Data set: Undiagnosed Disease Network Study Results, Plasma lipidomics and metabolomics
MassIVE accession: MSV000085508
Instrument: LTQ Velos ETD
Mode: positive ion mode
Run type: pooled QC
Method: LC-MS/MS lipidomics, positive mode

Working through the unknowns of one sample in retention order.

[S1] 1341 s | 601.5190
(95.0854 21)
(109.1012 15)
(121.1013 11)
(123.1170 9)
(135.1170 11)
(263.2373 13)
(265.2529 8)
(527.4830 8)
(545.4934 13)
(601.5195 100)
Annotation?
Best ion formula, uncertain: C39H69O4+.
Assigned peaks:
- 601.5195 C39H69O4+ precursor
- 545.4934 C36H65O3+ loss of C3H4O
- 527.4830 C36H63O2+ loss of C3H6O2
- 265.2529 C18H33O+
- 263.2373 C18H31O+
- 135.1170 C10H15+
- 123.1170 C9H15+
- 121.1013 C9H13+
- 109.1012 C8H13+
- 95.0854 C7H11+

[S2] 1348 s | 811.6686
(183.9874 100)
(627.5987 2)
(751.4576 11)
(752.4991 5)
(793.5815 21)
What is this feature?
Best ion formula, uncertain: C47H92N2O6P+. A better scan would help confirm this.

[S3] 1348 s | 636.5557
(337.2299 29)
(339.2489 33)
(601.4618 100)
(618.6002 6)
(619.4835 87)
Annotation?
The ion is C39H74NO5+. A better scan would help confirm this. Much of the strong signal is not assigned to this ion.

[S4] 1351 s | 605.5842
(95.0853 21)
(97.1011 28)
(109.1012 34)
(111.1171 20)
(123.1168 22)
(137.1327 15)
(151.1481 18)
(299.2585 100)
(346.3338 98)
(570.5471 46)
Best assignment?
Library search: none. No confident formula. Mass differences fit H2O + NH3 to 570.5471. Small ions: 151.1481 C11H19+, 137.1327 C10H17+, 123.1168 C9H15+, 111.1171 C8H15+, 109.1012 C8H13+, 97.1011 C7H13+, 95.0853 C7H11+.

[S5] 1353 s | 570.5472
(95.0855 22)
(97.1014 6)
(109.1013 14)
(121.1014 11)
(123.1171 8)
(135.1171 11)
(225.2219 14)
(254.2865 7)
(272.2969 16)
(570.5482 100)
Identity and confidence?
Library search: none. No confident formula. Small ions: 135.1171 C10H15+, 123.1171 C9H15+, 121.1014 C9H13+, 109.1013 C8H13+, 97.1014 C7H13+, 95.0855 C7H11+.

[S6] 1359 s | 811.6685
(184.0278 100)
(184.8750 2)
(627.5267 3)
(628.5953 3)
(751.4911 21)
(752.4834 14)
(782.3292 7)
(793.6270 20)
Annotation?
Probably SM 42:3;O2, C47H91N2O6P, as [M+H]+. A better scan would help confirm this.

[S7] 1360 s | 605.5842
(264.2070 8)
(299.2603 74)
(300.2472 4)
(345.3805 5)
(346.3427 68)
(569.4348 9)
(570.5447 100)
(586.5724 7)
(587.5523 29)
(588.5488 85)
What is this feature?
Reads as inorganic or metal-containing ion. A better scan would help confirm this.

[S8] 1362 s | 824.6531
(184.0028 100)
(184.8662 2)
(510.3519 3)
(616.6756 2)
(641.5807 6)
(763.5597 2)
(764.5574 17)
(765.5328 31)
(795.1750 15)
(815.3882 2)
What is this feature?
Best ion formula, uncertain: C48H91NO7P+. A better scan would help confirm this.

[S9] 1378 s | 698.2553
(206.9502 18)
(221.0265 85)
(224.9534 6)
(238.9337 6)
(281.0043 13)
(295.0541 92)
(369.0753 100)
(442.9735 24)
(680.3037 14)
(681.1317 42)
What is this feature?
Reads as siloxane background ion. A better scan would help confirm this.

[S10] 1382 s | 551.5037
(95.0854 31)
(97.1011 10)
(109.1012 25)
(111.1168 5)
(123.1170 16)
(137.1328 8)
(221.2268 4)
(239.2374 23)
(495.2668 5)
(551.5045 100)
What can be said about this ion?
The ion is C35H67O4+. Likely class: Glycerolipids.
Assigned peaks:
- 551.5045 C35H67O4+ precursor
- 239.2374 C16H31O+
- 221.2268 C16H29+
- 137.1328 C10H17+
- 123.1170 C9H15+
- 111.1168 C8H15+
- 109.1012 C8H13+
- 97.1011 C7H13+
- 95.0854 C7H11+

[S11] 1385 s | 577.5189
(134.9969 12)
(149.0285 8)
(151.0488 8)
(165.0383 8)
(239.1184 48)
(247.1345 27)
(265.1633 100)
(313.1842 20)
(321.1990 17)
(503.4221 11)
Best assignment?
The ion is C37H69O4+. A better scan would help confirm this. Much of the strong signal is not assigned to this ion.

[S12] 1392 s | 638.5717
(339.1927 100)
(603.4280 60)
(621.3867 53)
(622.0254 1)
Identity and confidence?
Best ion formula, uncertain: C39H76NO5+. A better scan would help confirm this. Much of the strong signal is not assigned to this ion.

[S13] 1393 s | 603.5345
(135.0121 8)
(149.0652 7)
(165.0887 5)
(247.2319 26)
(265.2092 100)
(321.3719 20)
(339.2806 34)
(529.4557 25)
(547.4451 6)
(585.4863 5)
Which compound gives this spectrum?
The ion is C39H71O4+. A better scan would help confirm this. Much of the strong signal is not assigned to this ion.

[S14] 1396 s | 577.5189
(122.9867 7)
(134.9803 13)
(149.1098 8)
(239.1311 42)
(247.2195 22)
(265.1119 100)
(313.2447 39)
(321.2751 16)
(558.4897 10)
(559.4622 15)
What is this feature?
The ion is C37H69O4+. A better scan would help confirm this. Much of the strong signal is not assigned to this ion.

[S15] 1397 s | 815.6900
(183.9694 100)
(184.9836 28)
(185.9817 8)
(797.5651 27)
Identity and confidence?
Best ion formula, uncertain: C47H94N2O6P+. What was isolated is the M+2 isotope of that ion.
